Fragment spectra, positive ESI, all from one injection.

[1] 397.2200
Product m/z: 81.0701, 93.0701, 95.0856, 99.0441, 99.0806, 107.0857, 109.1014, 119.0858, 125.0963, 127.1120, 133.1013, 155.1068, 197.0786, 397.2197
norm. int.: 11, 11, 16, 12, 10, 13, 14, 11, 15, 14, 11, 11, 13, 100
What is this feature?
Best ion formula, uncertain: C19H34NaO7+. Another ion of the same compound would help confirm this. RT = 3.6 min.
Annotated peaks: m/z 397.2197 C19H34NaO7+ (precursor) | m/z 197.0786 C8H14NaO4+ | m/z 155.1068 C9H15O2+ | m/z 133.1013 C10H13+ | m/z 127.1120 C8H15O+ | m/z 119.0858 C9H11+ | m/z 109.1014 C8H13+ | m/z 107.0857 C8H11+ | m/z 99.0806 C6H11O+ | m/z 99.0441 C5H7O2+ | m/z 95.0856 C7H11+ | m/z 93.0701 C7H9+ | m/z 81.0701 C6H9+

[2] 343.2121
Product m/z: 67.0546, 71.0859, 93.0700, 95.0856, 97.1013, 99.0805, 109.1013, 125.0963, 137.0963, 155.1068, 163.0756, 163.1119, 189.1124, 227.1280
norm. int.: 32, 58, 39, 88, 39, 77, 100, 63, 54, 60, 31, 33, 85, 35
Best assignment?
C18H31O6+; most likely C18H30O6 as [M+H]+. No structure assigned. RT = 3.6 min.
Annotated peaks: m/z 227.1280 C12H19O4+ (C6H12O2 lost) | m/z 189.1124 C9H17O4+ (C9H14O2 lost) | m/z 163.1119 C11H15O+ (C7H16O5 lost) | m/z 163.0756 C10H11O2+ (C8H20O4 lost) | m/z 155.1068 C9H15O2+ (C9H16O4 lost) | m/z 137.0963 C9H13O+ | m/z 109.1013 C8H13+ | m/z 99.0805 C6H11O+ | m/z 97.1013 C7H13+ | m/z 95.0856 C7H11+ | m/z 93.0700 C7H9+ | m/z 71.0859 C5H11+ | m/z 67.0546 C5H7+

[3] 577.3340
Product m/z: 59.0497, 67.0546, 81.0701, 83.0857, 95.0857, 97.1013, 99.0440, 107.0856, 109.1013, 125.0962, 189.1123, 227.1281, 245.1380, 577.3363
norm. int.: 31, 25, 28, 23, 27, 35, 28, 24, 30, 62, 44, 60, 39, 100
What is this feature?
Best ion formula, uncertain: C30H50NaO9+. Another ion of the same compound would help confirm this. RT = 3.7 min.
Annotated peaks: m/z 577.3363 C30H50NaO9+ (precursor) | m/z 227.1281 C12H19O4+ | m/z 189.1123 C9H17O4+ | m/z 109.1013 C8H13+ | m/z 107.0856 C8H11+ | m/z 99.0440 C5H7O2+ | m/z 97.1013 C7H13+ | m/z 95.0857 C7H11+ | m/z 83.0857 C6H11+ | m/z 81.0701 C6H9+ | m/z 67.0546 C5H7+ | m/z 59.0497 C3H7O+

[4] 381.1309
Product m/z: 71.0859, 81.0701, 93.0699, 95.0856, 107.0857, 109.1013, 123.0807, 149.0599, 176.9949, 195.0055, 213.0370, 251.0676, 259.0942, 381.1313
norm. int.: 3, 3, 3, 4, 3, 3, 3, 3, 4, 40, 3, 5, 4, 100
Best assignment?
C20H22NaO6+; most likely C20H22O6 as [M+Na]+. No structure assigned. RT = 3.7 min.
Annotated peaks: m/z 381.1313 C20H22NaO6+ (precursor) | m/z 259.0942 C13H16NaO4+ (C7H6O2 lost) | m/z 251.0676 C14H12NaO3+ (C6H10O3 lost) | m/z 213.0370 C7H10NaO6+ (C13H12 lost) | m/z 149.0599 C9H9O2+ | m/z 109.1013 C8H13+ | m/z 107.0857 C8H11+ | m/z 95.0856 C7H11+ | m/z 93.0699 C7H9+ | m/z 81.0701 C6H9+ | m/z 71.0859 C5H11+
Candidates for C20H22O6 [M+Na]+, with the chance of each: Triethylene glycol dibenzoate, O=C(OCCOCCOCCOC(=O)c1ccccc1)c1ccccc1 (0.26) | O=Cc1ccccc1OCCOCCOCCOc1ccccc1C=O (0.03) | not listed (0.71)

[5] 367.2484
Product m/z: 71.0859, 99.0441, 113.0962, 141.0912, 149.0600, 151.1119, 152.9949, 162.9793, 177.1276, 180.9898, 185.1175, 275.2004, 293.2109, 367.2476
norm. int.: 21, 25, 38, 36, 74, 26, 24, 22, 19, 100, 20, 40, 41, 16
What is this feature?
C21H35O5+; most likely C21H34O5 as [M+H]+. No structure assigned. This scan alone may not settle the call. RT = 3.7 min.
Annotated peaks: m/z 367.2476 C21H35O5+ (precursor) | m/z 293.2109 C18H29O3+ (C3H6O2 lost) | m/z 275.2004 C18H27O2+ (C3H8O3 lost) | m/z 185.1175 C10H17O3+ (C11H18O2 lost) | m/z 177.1276 C12H17O+ (C9H18O4 lost) | m/z 151.1119 C10H15O+ | m/z 149.0600 C9H9O2+ | m/z 141.0912 C8H13O2+ | m/z 113.0962 C7H13O+ | m/z 99.0441 C5H7O2+ | m/z 71.0859 C5H11+

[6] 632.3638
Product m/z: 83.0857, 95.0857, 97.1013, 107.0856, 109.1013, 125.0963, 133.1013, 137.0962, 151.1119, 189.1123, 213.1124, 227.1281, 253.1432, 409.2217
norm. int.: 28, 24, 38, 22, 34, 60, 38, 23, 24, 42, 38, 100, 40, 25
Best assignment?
Best ion formula, uncertain: C29H55NNaO12+. Another ion of the same compound would help confirm this. RT = 3.7 min.
Annotated peaks: m/z 409.2217 C20H34NaO7+ | m/z 227.1281 C12H19O4+ | m/z 213.1124 C11H17O4+ | m/z 189.1123 C9H17O4+ | m/z 151.1119 C10H15O+ | m/z 137.0962 C9H13O+ | m/z 133.1013 C10H13+ | m/z 109.1013 C8H13+ | m/z 107.0856 C8H11+ | m/z 97.1013 C7H13+ | m/z 95.0857 C7H11+ | m/z 83.0857 C6H11+

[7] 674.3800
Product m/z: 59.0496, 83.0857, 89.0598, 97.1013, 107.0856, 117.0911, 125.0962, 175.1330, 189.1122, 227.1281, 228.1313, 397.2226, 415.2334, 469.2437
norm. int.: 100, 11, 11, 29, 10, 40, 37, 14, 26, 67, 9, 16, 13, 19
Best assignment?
Best ion formula, uncertain: C31H53N7NaO8+. This spectrum alone may not be enough to confirm it. RT = 3.7 min.
Annotated peaks: m/z 175.1330 C9H19O3+ | m/z 117.0911 C6H13O2+ | m/z 107.0856 C8H11+ | m/z 97.1013 C7H13+ | m/z 83.0857 C6H11+ | m/z 59.0496 C3H7O+

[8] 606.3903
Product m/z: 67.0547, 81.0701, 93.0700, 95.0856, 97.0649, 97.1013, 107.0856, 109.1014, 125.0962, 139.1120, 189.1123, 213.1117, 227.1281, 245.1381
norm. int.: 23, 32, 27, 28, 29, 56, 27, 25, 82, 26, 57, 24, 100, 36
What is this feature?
Best ion formula, uncertain: C30H56NO11+. Another ion of the same compound would help confirm this. RT = 3.7 min.
Annotated peaks: m/z 245.1381 C12H21O5+ | m/z 227.1281 C12H19O4+ | m/z 213.1117 C11H17O4+ | m/z 189.1123 C9H17O4+ | m/z 139.1120 C9H15O+ | m/z 109.1014 C8H13+ | m/z 107.0856 C8H11+ | m/z 97.1013 C7H13+ | m/z 97.0649 C6H9O+ | m/z 95.0856 C7H11+ | m/z 93.0700 C7H9+ | m/z 81.0701 C6H9+ | m/z 67.0547 C5H7+

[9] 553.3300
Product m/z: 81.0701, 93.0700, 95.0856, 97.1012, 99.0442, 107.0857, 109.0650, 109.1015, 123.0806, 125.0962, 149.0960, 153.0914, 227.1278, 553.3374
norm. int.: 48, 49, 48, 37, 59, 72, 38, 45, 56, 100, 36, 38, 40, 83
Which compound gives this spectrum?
Fragments with one fitting formula: 109.1015 C8H13+, 107.0857 C8H11+, 97.1012 C7H13+, 95.0856 C7H11+, 93.0700 C7H9+, 81.0701 C6H9+. Ranked ion formulas (unconfirmed): C30H50O7P+ (100% of fragment height). RT = 3.7 min

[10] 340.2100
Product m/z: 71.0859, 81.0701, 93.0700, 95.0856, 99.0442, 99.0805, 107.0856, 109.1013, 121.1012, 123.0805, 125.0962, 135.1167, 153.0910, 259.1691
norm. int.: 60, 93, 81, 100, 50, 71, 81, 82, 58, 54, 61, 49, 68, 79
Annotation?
Best ion formula, uncertain: C18H30NO5+. RT = 3.7 min.
Annotated peaks: m/z 259.1691 C17H23O2+ (CH7NO3 lost) | m/z 153.0910 C9H13O2+ (C9H17NO3 lost) | m/z 135.1167 C10H15+ | m/z 109.1013 C8H13+ | m/z 107.0856 C8H11+ | m/z 99.0805 C6H11O+ | m/z 99.0442 C5H7O2+ | m/z 95.0856 C7H11+ | m/z 93.0700 C7H9+ | m/z 81.0701 C6H9+ | m/z 71.0859 C5H11+

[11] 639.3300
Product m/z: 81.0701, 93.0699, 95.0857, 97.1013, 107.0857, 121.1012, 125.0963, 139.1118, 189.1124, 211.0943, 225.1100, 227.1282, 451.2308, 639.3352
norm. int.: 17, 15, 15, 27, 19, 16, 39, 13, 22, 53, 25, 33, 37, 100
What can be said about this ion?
Best ion formula, uncertain: C31H52NaO12+. RT = 3.7 min.
Annotated peaks: m/z 639.3352 C31H52NaO12+ (precursor) | m/z 227.1282 C12H19O4+ | m/z 225.1100 C10H18NaO4+ | m/z 211.0943 C9H16NaO4+ | m/z 189.1124 C9H17O4+ | m/z 139.1118 C9H15O+ | m/z 107.0857 C8H11+ | m/z 97.1013 C7H13+ | m/z 95.0857 C7H11+ | m/z 93.0699 C7H9+ | m/z 81.0701 C6H9+

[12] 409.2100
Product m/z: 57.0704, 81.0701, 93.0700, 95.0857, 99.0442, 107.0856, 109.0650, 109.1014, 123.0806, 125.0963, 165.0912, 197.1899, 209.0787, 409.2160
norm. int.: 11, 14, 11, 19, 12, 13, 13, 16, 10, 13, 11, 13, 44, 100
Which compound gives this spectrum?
Fragments with one fitting formula: 109.1014 C8H13+, 107.0856 C8H11+, 95.0857 C7H11+, 93.0700 C7H9+, 81.0701 C6H9+, 57.0704 C4H9+. RT = 3.7 min

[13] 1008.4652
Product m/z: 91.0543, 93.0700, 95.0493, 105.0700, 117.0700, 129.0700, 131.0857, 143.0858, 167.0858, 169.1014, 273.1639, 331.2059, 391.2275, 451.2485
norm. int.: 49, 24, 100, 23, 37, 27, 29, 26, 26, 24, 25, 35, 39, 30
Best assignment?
Fragments with one fitting formula: 169.1014 C13H13+, 143.0858 C11H11+, 131.0857 C10H11+, 129.0700 C10H9+, 117.0700 C9H9+, 105.0700 C8H9+, 93.0700 C7H9+, 91.0543 C7H7+. Often a marker: 91.0543 (benzyl or tropylium); isomers are possible. RT = 3.7 min

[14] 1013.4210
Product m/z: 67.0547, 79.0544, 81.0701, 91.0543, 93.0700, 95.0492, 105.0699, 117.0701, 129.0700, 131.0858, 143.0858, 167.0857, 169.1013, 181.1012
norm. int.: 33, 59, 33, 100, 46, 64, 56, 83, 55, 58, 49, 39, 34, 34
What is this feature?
Fragments with one fitting formula: 169.1013 C13H13+, 143.0858 C11H11+, 131.0858 C10H11+, 129.0700 C10H9+, 117.0701 C9H9+, 105.0699 C8H9+, 93.0700 C7H9+, 91.0543 C7H7+, 81.0701 C6H9+, 79.0544 C6H7+, 67.0547 C5H7+. Often a marker: 91.0543 (benzyl or tropylium); isomers are possible. RT = 3.7 min

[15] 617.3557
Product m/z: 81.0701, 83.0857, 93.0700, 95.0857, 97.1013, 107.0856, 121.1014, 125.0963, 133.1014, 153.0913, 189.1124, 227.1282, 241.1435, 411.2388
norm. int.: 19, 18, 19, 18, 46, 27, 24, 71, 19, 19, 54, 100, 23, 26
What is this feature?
Best ion formula, uncertain: C31H53O12+. RT = 3.7 min.
Annotated peaks: m/z 411.2388 C22H35O7+ | m/z 241.1435 C13H21O4+ | m/z 227.1282 C12H19O4+ | m/z 189.1124 C9H17O4+ | m/z 153.0913 C9H13O2+ | m/z 133.1014 C10H13+ | m/z 107.0856 C8H11+ | m/z 97.1013 C7H13+ | m/z 95.0857 C7H11+ | m/z 93.0700 C7H9+ | m/z 83.0857 C6H11+ | m/z 81.0701 C6H9+

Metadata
Source: Homo sapiens
Instrument: Q Exactive
Study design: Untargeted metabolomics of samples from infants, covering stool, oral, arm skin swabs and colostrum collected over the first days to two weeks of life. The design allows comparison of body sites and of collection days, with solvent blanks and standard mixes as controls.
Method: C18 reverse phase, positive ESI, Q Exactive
Extract: ethanol-water (9:1)
Material: arm skin swab
Accession: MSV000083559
